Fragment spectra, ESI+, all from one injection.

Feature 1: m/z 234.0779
tall [over 40%]: [234.077 [C7H17NNaO4S+ precursor], 144.993 [C3H6NaO3S+ (C4H11NO lost)]]
medium [10 to 40%]: [112.073 [C4H11NNaO+ (C3H6O3S lost)]]
Annotation: Ion C7H17NNaO4S+, likely [M+Na]+ of C7H17NO4S; structure open. Estimated probability 0.99. RT = 18.1 min.
Chance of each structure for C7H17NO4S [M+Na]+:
  0.54 C[N+](C)(CCO)CCCS(=O)(=O)[O-]
  0.46 not listed

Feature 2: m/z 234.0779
tall [over 40%]: [234.077 [C7H17NNaO4S+ precursor], 144.993 [C3H6NaO3S+ (C4H11NO lost)]]
medium [10 to 40%]: [112.073 [C4H11NNaO+ (C3H6O3S lost)]]
Annotation: Ion C7H17NNaO4S+, likely [M+Na]+ of C7H17NO4S; structure open. Estimated probability 0.99. RT = 18.1 min.
Chance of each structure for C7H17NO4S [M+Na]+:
  0.54 C[N+](C)(CCO)CCCS(=O)(=O)[O-]
  0.46 not listed

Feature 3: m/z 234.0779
tall [over 40%]: [144.992 [C3H6NaO3S+ (C4H11NO lost)]]
medium [10 to 40%]: [112.072 [C4H11NNaO+ (C3H6O3S lost)], 234.078 [C7H17NNaO4S+ precursor]]
short [up to 10%]: [58.065 [C3H8N+ (C4H9NaO4S lost)]]
Annotation: Ion C7H17NNaO4S+, likely [M+Na]+ of C7H17NO4S; structure open. Estimated probability 0.85. RT = 18.1 min.
Chance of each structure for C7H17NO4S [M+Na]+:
  0.49 C[N+](C)(CCO)CCCS(=O)(=O)[O-]
  0.51 not listed

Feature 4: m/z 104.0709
tall [over 40%]: [86.059 [C4H8NO+ (H2O lost)], 57.033 [C3H5O+ (CH5NO lost)]]
medium [10 to 40%]: [104.071 [C4H10NO2+ precursor]]
short [up to 10%]: [87.044 [C4H7O2+ (NH3 lost)], 59.061, 87.062]
Annotation: Likely 3-aminoisobutanoic acid, CC(CN)C(=O)O (C4H9NO2, [M+H]+). A better scan would help confirm this. Estimated probability 0.86. RT = 18.2 min.
Chance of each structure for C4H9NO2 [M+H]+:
  0.86 3-aminoisobutanoic acid, CC(CN)C(=O)O
  0.14 not listed

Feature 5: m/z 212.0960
tall [over 40%]: [212.095 [C7H18NO4S+ precursor], 123.011 [C3H7O3S+ (C4H11NO lost)]]
medium [10 to 40%]: [90.091 [C4H12NO+ (C3H6O3S lost)], 72.080 [C4H10N+ (C3H8O4S lost)], 168.069 [C5H14NO3S+ (C2H4O lost)], 41.038 [C3H5+ (C4H13NO4S lost)], 59.049 [C3H7O+ (C4H11NO3S lost)], 58.065 [C3H8N+ (C4H10O4S lost)]]
short [up to 10%]: [45.033 [C2H5O+ (C5H13NO3S lost)], 88.075 [C4H10NO+ (C3H8O3S lost)], 46.065 [C2H8N+ (C5H10O4S lost)], 86.096 [C5H12N+ (C2H6O4S lost)]]
Annotation: Ion formula C7H18NO4S+; adduct and structure open. Class: Organic sulfonic acids and derivatives. Estimated probability 1.00. RT = 18.3 min.
Chance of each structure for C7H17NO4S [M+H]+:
  0.30 C[N+](C)(CCO)CCCS(=O)(=O)[O-]
  0.70 not listed

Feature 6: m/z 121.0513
tall [over 40%]: [121.051 [C5H5N4+ precursor], 94.040 [C4H4N3+ (HCN lost)]]
medium [10 to 40%]: [67.029 [C3H3N2+ (C2H2N2 lost)]]
short [up to 10%]: [52.018 [C3H2N+ (C2H3N3 lost)]]
Annotation: Likely Purine, c1ncc2nc[nH]c2n1 (C5H4N4, [M+H]+). Estimated probability 0.86. RT = 18.4 min.
Chance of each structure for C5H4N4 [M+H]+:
  0.86 Purine, c1ncc2nc[nH]c2n1
  0.14 not listed

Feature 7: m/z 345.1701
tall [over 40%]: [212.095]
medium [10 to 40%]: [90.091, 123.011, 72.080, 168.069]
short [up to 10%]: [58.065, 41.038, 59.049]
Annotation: Small ions: 90.091 C4H12NO+, 72.080 C4H10N+, 59.049 C3H7O+, 58.065 C3H8N+. Formula: undetermined. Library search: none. RT = 18.5 min

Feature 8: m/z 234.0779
tall [over 40%]: [234.077 [C7H17NNaO4S+ precursor], 144.993 [C3H6NaO3S+ (C4H11NO lost)]]
medium [10 to 40%]: [112.073 [C4H11NNaO+ (C3H6O3S lost)]]
Annotation: Ion C7H17NNaO4S+, likely [M+Na]+ of C7H17NO4S; structure open. Class: Organic sulfonic acids and derivatives. Estimated probability 0.73. RT = 18.7 min.
Chance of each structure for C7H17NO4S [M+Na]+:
  0.22 C[N+](C)(CCO)CCCS(=O)(=O)[O-]
  0.78 not listed

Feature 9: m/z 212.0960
tall [over 40%]: [212.095 [C7H18NO4S+ precursor]]
medium [10 to 40%]: [123.011 [C3H7O3S+ (C4H11NO lost)], 90.091 [C4H12NO+ (C3H6O3S lost)], 72.081 [C4H10N+ (C3H8O4S lost)], 168.069 [C5H14NO3S+ (C2H4O lost)], 41.038 [C3H5+ (C4H13NO4S lost)], 59.049 [C3H7O+ (C4H11NO3S lost)], 58.065 [C3H8N+ (C4H10O4S lost)]]
short [up to 10%]: [46.065 [C2H8N+ (C5H10O4S lost)], 45.033 [C2H5O+ (C5H13NO3S lost)], 88.076 [C4H10NO+ (C3H8O3S lost)], 86.096 [C5H12N+ (C2H6O4S lost)]]
Annotation: Ion formula C7H18NO4S+; adduct and structure open. Estimated probability 1.00. RT = 18.8 min.
Chance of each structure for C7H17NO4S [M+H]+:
  0.30 C[N+](C)(CCO)CCCS(=O)(=O)[O-]
  0.70 not listed

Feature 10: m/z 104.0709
tall [over 40%]: [57.033 [C3H5O+ (CH5NO lost)], 45.032]
medium [10 to 40%]: [43.053 [C3H7+ (CH3NO2 lost)], 77.012, 44.049 [C2H6N+ (C2H4O2 lost)], 41.038 [C3H5+ (CH5NO2 lost)], 58.064, 59.049 [C3H7O+ (CH3NO lost)], 60.080 [C3H10N+ (CO2 lost)], 60.044 [C2H6NO+ (C2H4O lost)], 86.061 [C4H8NO+ (H2O lost)]]
short [up to 10%]: [75.042, 51.008, 86.092]
Annotation: [M+H]+ of C4H9NO2; probably 3-aminoisobutanoic acid, CC(CN)C(=O)O or a near isomer. Estimated probability 0.74. RT = 18.8 min.
Chance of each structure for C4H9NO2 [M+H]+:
  0.42 3-aminoisobutanoic acid, CC(CN)C(=O)O
  0.58 not listed

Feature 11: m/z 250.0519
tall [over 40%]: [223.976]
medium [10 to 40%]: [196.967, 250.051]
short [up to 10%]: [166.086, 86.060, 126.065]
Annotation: Ion formula C7H17KNO4S+; adduct and structure open. This ion alone may not settle the call. Some main peaks are unassigned, so the spectrum may be mixed. RT = 18.9 min

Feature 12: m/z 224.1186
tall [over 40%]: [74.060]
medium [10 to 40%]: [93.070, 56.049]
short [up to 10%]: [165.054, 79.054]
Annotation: Small ions: 93.070 C7H9+, 56.049 C3H6N+. Formula: undetermined. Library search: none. RT = 19.1 min

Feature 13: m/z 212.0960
tall [over 40%]: [212.095 [C7H18NO4S+ precursor]]
medium [10 to 40%]: [90.091 [C4H12NO+ (C3H6O3S lost)], 123.011 [C3H7O3S+ (C4H11NO lost)], 72.081 [C4H10N+ (C3H8O4S lost)], 168.069 [C5H14NO3S+ (C2H4O lost)], 41.038 [C3H5+ (C4H13NO4S lost)], 59.049 [C3H7O+ (C4H11NO3S lost)], 58.065 [C3H8N+ (C4H10O4S lost)]]
short [up to 10%]: [46.065 [C2H8N+ (C5H10O4S lost)], 45.033 [C2H5O+ (C5H13NO3S lost)], 88.075 [C4H10NO+ (C3H8O3S lost)], 44.049 [C2H6N+ (C5H12O4S lost)]]
Annotation: Ion formula C7H18NO4S+; adduct and structure open. Class: Organic sulfonic acids and derivatives. Estimated probability 1.00. RT = 19.3 min.
Chance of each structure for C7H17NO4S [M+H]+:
  0.30 C[N+](C)(CCO)CCCS(=O)(=O)[O-]
  0.70 not listed

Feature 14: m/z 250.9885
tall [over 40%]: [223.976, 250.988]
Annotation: Likely inorganic or metal-containing ion. Estimated probability 0.80. RT = 19.3 min

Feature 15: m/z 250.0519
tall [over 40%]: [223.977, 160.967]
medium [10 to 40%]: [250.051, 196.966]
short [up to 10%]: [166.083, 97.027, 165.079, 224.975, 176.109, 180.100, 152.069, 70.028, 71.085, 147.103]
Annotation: Likely inorganic or metal-containing ion. A better scan would help confirm this. Estimated probability 0.78. RT = 19.5 min

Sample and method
Organism or sample type: Mus musculus
Mass spectrometer: Agilent 6545 series quadrupole
Material: feces
Strain: C57BL/6
Treatment: naive, no treatment
Time: day 0
Mouse group: A
Study: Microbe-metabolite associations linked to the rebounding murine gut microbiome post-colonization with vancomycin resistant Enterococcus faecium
